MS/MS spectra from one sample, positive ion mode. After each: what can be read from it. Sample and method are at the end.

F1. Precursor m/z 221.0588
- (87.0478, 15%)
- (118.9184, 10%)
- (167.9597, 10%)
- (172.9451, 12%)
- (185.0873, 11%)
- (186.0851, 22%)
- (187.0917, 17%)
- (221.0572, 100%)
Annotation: Tentative composition C10H10ClN4+. This spectrum alone may not be enough to confirm it. tR 2.8 min.

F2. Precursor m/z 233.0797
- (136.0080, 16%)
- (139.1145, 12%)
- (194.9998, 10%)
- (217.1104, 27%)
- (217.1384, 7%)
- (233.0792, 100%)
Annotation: Tentative composition C11H14NaO4+. This scan alone may not settle the call. tR 3.3 min.

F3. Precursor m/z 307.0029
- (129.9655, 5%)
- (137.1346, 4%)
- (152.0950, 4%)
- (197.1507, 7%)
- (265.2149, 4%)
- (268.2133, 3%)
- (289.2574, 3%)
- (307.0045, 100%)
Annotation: Ion formula C10H9ClN4NaO2S+; adduct and structure open. This ion alone may not settle the call. tR 2.7 min.

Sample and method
Acquired on: maXis
Preparation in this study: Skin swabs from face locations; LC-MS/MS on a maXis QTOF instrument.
Sample: run type: pooled QC
Data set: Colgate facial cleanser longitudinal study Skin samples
Tags: Facial cleanser, skin, temporal
MassIVE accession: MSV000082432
